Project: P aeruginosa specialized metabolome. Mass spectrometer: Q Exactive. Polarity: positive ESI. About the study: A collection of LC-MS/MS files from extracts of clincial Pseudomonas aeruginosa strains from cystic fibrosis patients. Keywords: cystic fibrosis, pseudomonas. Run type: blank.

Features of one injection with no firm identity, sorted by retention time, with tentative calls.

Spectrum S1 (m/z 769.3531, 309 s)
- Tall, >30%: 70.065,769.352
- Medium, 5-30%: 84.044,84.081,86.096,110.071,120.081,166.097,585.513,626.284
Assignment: Likely formula C39H50N6O9 ([M+Na]+, ion C39H50N6NaO9+). A better scan would help confirm this. Estimated probability 0.85.
Annotated peaks: 769.352: C39H50N6NaO9+ precursor; 166.097: C8H12N3O+; 120.081: C8H10N+; 110.071: C5H8N3+; 86.096: C5H12N+; 84.081: C5H10N+; 84.044: C4H6NO+; 70.065: C4H8N+

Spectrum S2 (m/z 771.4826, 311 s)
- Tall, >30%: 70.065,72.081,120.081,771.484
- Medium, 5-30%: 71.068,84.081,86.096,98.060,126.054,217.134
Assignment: Tentative composition C40H64N7O8+. The selected precursor is its M+1 isotope peak. Estimated probability 0.72.

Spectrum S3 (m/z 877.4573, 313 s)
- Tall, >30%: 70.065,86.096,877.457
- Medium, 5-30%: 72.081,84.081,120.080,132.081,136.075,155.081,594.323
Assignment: Small ions: 136.075 C8H10NO+, 132.081 C9H10N+, 120.080 C8H10N+, 86.096 C5H12N+, 84.081 C5H10N+, 72.081 C4H10N+, 70.065 C4H8N+. Often a marker: 136.075 (tyrosine immonium), 120.080 (phenylalanine immonium), 86.096 (leucine or isoleucine immonium); isomers are possible.

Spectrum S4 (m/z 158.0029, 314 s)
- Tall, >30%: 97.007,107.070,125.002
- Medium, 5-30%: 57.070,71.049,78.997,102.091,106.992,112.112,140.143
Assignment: Not annotated.

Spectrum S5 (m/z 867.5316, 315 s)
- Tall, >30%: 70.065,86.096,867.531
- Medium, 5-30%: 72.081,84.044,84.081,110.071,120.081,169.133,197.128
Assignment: Likely formula C45H70N8O9 ([M+H]+, ion C45H71N8O9+). Class: Polypeptides. Estimated probability 0.82.
Annotated peaks: 867.531: C45H71N8O9+ precursor; 197.128: C10H17N2O2+; 169.133: C9H17N2O+; 120.081: C8H10N+; 110.071: C5H8N3+; 86.096: C5H12N+; 84.081: C5H10N+; 84.044: C4H6NO+; 72.081: C4H10N+; 70.065: C4H8N+

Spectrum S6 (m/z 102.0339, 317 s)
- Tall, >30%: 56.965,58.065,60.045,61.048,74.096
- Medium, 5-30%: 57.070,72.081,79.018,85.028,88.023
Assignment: No annotation.

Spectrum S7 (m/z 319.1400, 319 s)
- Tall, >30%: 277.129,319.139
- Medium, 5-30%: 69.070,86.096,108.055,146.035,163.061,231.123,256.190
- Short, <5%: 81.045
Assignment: Likely formula C15H18N4O4 ([M+H]+, ion C15H19N4O4+). Estimated probability 0.83.
Annotated peaks: 319.139: C15H19N4O4+ precursor; 277.129: C13H17N4O3+; 231.123: C12H15N4O+; 163.061: C7H7N4O+; 146.035: C7H4N3O+; 108.055: C5H6N3+; 86.096: C5H12N+; 81.045: C4H5N2+; 69.070: C5H9+

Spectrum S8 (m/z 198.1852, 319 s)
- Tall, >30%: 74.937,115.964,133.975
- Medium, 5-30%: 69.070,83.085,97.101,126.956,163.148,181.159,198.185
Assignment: Tentative composition C12H24NO+. Some main peaks are unassigned, so the spectrum may be mixed.

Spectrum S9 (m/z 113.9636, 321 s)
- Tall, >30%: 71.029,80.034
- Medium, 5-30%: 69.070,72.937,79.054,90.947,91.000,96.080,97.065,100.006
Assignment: Unknown.

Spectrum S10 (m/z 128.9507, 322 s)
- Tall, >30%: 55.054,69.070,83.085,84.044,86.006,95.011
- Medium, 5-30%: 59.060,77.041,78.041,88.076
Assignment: Unknown.

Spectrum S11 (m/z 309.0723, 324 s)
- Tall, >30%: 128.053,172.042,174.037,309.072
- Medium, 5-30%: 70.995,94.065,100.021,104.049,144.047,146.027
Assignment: Tentatively CN1C(C(=O)O)CSC1C1CSC(c2ccccc2)=N1 (C14H16N2O2S2, [M+H]+). Class: Carboxylic acids and derivatives. Estimated probability 0.59.
Annotated peaks: 309.072: C14H17N2O2S2+ precursor; 174.037: C10H8NS+; 172.042: C7H10NO2S+; 146.027: C5H8NO2S+; 144.047: C6H10NOS+; 128.053: C6H10NS+; 104.049: C7H6N+; 100.021: C4H6NS+; 94.065: C6H8N+; 70.995: C3H3S+
Possible structures for C14H16N2O2S2 [M+H]+ (probability): CN1C(C(=O)O)CSC1C1CSC(c2ccccc2)=N1, p=59%; not listed, p=41%

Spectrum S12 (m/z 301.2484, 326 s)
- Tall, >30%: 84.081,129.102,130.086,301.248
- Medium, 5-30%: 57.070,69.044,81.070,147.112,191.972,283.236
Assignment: Tentatively Lys-C10:0, CCCCCCCCCC(=O)NC(CCCCN)C(=O)O (C16H32N2O3, [M+H]+). Class: Carboxylic acids and derivatives. Estimated probability 0.65.
Annotated peaks: 301.248: C16H33N2O3+ precursor; 147.112: C6H15N2O2+; 130.086: C6H12NO2+; 129.102: C6H13N2O+; 84.081: C5H10N+; 81.070: C6H9+; 69.044: C3H5N2+; 57.070: C4H9+
Possible structures for C16H32N2O3 [M+H]+ (probability): Lys-C10:0, CCCCCCCCCC(=O)NC(CCCCN)C(=O)O, p=65%; not listed, p=35%

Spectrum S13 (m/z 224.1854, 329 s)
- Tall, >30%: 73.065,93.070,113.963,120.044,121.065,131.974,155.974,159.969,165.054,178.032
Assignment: Tentative composition C10H26NO4+.

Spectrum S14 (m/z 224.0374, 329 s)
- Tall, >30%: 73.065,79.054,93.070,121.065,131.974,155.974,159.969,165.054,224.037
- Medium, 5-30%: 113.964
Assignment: Tentatively Dihydroaeruginoic acid, O=C(O)C1CSC(c2ccccc2O)=N1 or a related isomer (C10H9NO3S, [M+H]+). A better scan would help confirm this. Estimated probability 0.65.
Annotated peaks: 224.037: C10H10NO3S+ precursor; 165.054: C9H9O3+; 131.974: C3H2NO3S+; 121.065: C8H9O+; 113.964: C3NO2S+; 93.070: C7H9+; 79.054: C6H7+
Possible structures for C10H9NO3S [M+H]+ (probability): Dihydroaeruginoic acid, O=C(O)C1CSC(c2ccccc2O)=N1, p=39%; O=C(O)C1CN=C(c2ccc(O)cc2)S1, p=4%; not listed, p=57%

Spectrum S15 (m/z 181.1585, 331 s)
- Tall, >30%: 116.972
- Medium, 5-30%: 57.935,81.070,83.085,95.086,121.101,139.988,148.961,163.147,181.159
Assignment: Ion formula C12H21O+; adduct and structure open. Some main peaks are unassigned, so the spectrum may be mixed.

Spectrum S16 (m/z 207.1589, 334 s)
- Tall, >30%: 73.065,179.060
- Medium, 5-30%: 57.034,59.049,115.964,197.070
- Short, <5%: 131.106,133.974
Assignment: Likely formula C10H22O4 ([M+H]+, ion C10H23O4+). Class: Organooxygen compounds. Estimated probability 0.89.
Annotated peaks: 131.106: C7H15O2+; 73.065: C4H9O+; 59.049: C3H7O+; 57.034: C3H5O+
Possible structures for C10H22O4 [M+H]+ (probability): COCC(C)OCC(C)OCC(C)O, p=15%; 2-[2-(2-methoxypropoxy)propoxy]propan-1-ol, COC(C)COC(C)COC(C)CO, p=7%; 3-[3-(3-methoxypropoxy)propoxy]propan-1-ol, COCCCOCCCOCCCO, p=4%; not listed, p=74%

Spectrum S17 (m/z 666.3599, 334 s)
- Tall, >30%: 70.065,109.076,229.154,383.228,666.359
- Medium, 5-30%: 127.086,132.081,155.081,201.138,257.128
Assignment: Likely formula C34H47N7O7 ([M+H]+, ion C34H48N7O7+). Estimated probability 0.74.
Annotated peaks: 666.359: C34H48N7O7+ precursor; 383.228: C18H31N4O5+; 257.128: C15H17N2O2+; 229.154: C11H21N2O3+; 201.138: C13H17N2+; 155.081: C7H11N2O2+; 132.081: C9H10N+; 127.086: C6H11N2O+; 109.076: C6H9N2+; 70.065: C4H8N+

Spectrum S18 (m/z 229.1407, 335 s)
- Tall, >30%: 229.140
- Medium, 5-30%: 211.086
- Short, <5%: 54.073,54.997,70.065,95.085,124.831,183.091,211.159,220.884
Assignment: Small ions: 70.065 C4H8N+. Often a marker: 70.065 (proline immonium); isomers are possible.

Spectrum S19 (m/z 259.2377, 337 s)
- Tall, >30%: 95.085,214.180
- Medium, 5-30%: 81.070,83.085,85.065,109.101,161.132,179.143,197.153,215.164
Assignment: Losses from the precursor: C2H7N to 214.180. Small ions: 109.101 C8H13+, 95.085 C7H11+, 85.065 C5H9O+, 83.085 C6H11+, 81.070 C6H9+. Ranked ion formulas (unconfirmed): C14H31N2O2+, score 0.37.

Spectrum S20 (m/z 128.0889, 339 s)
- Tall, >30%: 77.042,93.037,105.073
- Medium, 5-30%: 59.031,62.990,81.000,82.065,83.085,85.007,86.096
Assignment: Unassigned.

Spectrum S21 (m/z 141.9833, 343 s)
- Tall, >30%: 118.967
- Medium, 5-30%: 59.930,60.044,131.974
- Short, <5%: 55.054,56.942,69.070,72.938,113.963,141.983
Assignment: Likely inorganic or metal-containing ion. Estimated probability 0.80.

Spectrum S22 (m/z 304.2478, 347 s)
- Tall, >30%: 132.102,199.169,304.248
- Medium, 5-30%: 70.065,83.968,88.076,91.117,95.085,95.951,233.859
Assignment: Ranked ion formulas (unconfirmed): C16H34NO4+, score 0.58. Under C16H34NO4+: fragments: 199.169 C12H23O2+, 132.102 C6H14NO2+, 95.085 C7H11+, 88.076 C4H10NO+, 70.065 C4H8N+.

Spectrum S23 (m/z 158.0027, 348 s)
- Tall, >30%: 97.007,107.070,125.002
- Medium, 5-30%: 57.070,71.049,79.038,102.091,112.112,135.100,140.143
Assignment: Unknown.

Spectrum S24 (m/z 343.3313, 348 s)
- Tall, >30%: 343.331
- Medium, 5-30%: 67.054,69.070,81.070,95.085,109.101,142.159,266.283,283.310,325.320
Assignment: Losses from the precursor: H2O to 325.320, C2H4O2 to 283.310. Small ions: 142.159 C9H20N+, 109.101 C8H13+, 95.085 C7H11+, 81.070 C6H9+, 69.070 C5H9+, 67.054 C5H7+.

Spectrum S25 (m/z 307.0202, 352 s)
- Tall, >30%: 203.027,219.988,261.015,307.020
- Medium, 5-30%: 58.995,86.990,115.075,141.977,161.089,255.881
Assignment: Tentatively O=C(O)C1CSC(c2csc(-c3ccccc3O)n2)=N1 (C13H10N2O3S2, [M+H]+). Class: Carboxylic acids and derivatives. Estimated probability 0.50.
Annotated peaks: 307.020: C13H11N2O3S2+ precursor; 261.015: C12H9N2OS2+; 219.988: C10H6NOS2+; 203.027: C10H7N2OS+; 141.977: C5H4NS2+; 86.990: C3H3OS+; 58.995: C2H3S+
Possible structures for C13H10N2O3S2 [M+H]+ (probability): O=C(O)C1CSC(c2csc(-c3ccccc3O)n2)=N1, p=50%; C=COc1ccc2nc(C3=NC(C(=O)O)CS3)sc2c1, p=6%; O=C(O)C1CSC(C=Cc2nc3ccc(O)cc3s2)=N1, p=3%; not listed, p=41%

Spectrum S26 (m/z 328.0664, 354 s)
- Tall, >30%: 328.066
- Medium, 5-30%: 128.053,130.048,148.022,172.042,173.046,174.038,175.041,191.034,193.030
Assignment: No confident match or formula.

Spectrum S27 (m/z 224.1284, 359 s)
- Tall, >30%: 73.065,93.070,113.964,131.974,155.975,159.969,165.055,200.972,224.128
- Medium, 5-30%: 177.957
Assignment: Tentative composition C12H18NO3+. Estimated probability 0.81.
Annotated peaks: 224.128: C12H18NO3+ precursor; 165.055: C9H9O3+; 93.070: C7H9+; 73.065: C4H9O+

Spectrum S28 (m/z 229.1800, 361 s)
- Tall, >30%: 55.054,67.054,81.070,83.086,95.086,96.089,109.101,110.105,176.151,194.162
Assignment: Likely formula C13H24O3 ([M+H]+, ion C13H25O3+).

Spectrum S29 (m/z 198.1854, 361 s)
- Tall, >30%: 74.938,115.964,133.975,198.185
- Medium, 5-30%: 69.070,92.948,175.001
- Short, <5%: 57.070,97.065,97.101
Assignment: Small ions: 97.065 C6H9O+, 69.070 C5H9+, 57.070 C4H9+.

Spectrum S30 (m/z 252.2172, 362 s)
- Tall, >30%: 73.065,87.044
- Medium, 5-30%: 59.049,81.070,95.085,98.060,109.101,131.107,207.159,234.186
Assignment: Likely formula C12H26O4 ([M+NH4]+, ion C12H30NO4+). Class: Organooxygen compounds. Estimated probability 0.73.
Annotated peaks: 207.159: C10H23O4+; 131.107: C7H15O2+; 109.101: C8H13+; 95.085: C7H11+; 87.044: C4H7O2+; 81.070: C6H9+; 73.065: C4H9O+; 59.049: C3H7O+
Possible structures for C12H26O4 [M+NH4]+ (probability): 2-[2-(2-ethoxypropoxy)propoxy]-1-methoxypropane, CCOC(C)COC(C)COC(C)COC, p=24%; 1-ethoxy-2-[2-(2-methoxypropoxy)propoxy]propane, CCOCC(C)OCC(C)OCC(C)OC, p=24%; not listed, p=52%

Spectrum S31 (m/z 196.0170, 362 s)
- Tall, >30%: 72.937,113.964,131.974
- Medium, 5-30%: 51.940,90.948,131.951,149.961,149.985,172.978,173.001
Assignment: Likely inorganic or metal-containing ion. Estimated probability 0.80.

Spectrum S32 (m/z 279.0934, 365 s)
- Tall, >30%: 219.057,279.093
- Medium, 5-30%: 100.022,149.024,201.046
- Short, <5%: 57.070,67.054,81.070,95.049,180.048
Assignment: Ion formula C18H16OP+; adduct and structure open. A better scan would help confirm this.

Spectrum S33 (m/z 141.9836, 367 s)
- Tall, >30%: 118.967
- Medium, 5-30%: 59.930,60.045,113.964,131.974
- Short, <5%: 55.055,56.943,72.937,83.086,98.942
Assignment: Likely inorganic or metal-containing ion. Estimated probability 0.80.

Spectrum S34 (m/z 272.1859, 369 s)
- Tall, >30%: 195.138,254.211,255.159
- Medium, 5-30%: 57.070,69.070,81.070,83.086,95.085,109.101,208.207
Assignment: Ion formula C14H26NO4+; adduct and structure open. Another ion of the same compound would help confirm this. Estimated probability 0.91.
Annotated peaks: 255.159: C14H23O4+; 195.138: C12H19O2+; 109.101: C8H13+; 95.085: C7H11+; 83.086: C6H11+; 81.070: C6H9+; 69.070: C5H9+; 57.070: C4H9+
